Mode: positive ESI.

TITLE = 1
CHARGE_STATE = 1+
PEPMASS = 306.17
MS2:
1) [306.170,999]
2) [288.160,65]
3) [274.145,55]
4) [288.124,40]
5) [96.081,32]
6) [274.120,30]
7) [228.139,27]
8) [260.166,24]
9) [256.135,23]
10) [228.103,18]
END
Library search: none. No formula scored well. By mass alone: 96.081 C6H10N+. It comes off at 3.4 min.

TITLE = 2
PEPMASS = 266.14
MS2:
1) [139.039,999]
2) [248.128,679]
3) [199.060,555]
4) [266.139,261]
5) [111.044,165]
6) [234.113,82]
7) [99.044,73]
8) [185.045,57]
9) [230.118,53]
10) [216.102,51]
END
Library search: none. No formula scored well. By mass alone: 139.039 C7H7O3+, 111.044 C6H7O2+, 99.044 C5H7O2+. It comes off at 3.4 min.

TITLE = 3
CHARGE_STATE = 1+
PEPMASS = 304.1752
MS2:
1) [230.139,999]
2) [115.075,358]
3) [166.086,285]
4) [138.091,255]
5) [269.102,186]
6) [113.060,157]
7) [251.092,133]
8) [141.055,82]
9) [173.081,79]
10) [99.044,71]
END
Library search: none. No formula scored well. By mass alone: 173.081 C8H13O4+, 141.055 C7H9O3+, 138.091 C8H12NO+, 115.075 C6H11O2+, 113.060 C6H9O2+, 99.044 C5H7O2+. It comes off at 3.4 min.

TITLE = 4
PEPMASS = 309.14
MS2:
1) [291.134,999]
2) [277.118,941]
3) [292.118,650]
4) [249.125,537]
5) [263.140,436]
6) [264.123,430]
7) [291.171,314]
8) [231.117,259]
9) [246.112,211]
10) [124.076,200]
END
Reads as calcium adduct ion (CaC10H27N3O3S+). Estimated probability 0.53. It comes off at 3.5 min.

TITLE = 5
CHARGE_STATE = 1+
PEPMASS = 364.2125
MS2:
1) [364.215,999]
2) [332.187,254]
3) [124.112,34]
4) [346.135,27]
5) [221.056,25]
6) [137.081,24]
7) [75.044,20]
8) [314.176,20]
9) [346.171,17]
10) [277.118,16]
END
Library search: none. No formula scored well. By mass alone: 137.081 C5H13O4+, 124.112 C8H14N+, 75.044 C3H7O2+. It comes off at 3.5 min.

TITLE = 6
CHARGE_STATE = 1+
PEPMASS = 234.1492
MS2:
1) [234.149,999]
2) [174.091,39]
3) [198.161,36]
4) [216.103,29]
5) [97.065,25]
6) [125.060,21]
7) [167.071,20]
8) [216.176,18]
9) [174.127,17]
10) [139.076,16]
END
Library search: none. No formula scored well. By mass alone: 174.091 C11H12NO+, 139.076 C8H11O2+, 125.060 C7H9O2+, 97.065 C6H9O+. It comes off at 3.5 min.

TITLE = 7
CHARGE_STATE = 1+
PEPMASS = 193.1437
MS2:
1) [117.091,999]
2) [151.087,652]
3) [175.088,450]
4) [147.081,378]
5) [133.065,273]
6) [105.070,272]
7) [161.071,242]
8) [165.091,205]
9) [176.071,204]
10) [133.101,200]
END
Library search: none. No formula scored well. By mass alone: 117.091 C6H13O2+. It comes off at 3.5 min.

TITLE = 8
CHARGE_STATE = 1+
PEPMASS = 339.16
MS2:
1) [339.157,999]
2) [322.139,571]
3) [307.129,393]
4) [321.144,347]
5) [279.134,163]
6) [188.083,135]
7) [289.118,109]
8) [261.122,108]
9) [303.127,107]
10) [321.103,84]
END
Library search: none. No formula scored well. It comes off at 3.5 min.

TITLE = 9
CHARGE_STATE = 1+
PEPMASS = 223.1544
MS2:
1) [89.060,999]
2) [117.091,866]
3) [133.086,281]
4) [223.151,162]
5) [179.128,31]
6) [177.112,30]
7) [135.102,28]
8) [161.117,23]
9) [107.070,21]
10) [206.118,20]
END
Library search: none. No formula scored well. By mass alone: 133.086 C6H13O3+, 117.091 C6H13O2+, 89.060 C4H9O2+. It comes off at 3.5 min.

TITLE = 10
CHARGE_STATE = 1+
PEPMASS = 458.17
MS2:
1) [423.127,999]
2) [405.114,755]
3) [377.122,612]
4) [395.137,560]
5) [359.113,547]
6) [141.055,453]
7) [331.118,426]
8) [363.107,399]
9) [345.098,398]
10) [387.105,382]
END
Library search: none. No formula scored well. By mass alone: 141.055 C7H9O3+. It comes off at 3.5 min.

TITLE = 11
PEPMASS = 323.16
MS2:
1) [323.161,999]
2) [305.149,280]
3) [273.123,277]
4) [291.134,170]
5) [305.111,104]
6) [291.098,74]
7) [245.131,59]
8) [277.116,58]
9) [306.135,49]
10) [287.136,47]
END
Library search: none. No formula scored well. It comes off at 3.5 min.

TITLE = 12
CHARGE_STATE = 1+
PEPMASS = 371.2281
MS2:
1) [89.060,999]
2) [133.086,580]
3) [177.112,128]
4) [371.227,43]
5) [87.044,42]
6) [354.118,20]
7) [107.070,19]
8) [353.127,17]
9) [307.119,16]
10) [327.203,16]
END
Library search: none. No formula scored well. By mass alone: 133.086 C6H13O3+, 89.060 C4H9O2+. It comes off at 3.5 min.

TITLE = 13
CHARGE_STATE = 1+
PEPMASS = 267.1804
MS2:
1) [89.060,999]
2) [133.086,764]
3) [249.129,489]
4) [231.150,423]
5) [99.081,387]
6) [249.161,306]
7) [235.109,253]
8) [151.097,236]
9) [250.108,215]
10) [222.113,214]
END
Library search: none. No formula scored well. By mass alone: 151.097 C6H15O4+, 133.086 C6H13O3+, 89.060 C4H9O2+. It comes off at 3.5 min.

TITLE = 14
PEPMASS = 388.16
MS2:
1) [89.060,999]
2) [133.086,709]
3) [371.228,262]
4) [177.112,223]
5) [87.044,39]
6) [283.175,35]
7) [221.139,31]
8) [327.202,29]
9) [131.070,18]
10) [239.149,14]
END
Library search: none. No formula scored well. By mass alone: 133.086 C6H13O3+, 89.060 C4H9O2+. It comes off at 3.6 min.

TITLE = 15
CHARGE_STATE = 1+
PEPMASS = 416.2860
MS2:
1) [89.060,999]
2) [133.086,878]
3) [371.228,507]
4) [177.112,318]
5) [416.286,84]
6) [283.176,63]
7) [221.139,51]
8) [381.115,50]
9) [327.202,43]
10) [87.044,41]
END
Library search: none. No formula scored well. By mass alone: 133.086 C6H13O3+, 89.060 C4H9O2+. It comes off at 3.6 min.

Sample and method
Source given for the study: environmental samples
Mass spectrometer: Q Exactive
Setting: coral reef, Moorea
Material: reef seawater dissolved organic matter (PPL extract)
Extract: solid-phase extraction (PPL)
Study: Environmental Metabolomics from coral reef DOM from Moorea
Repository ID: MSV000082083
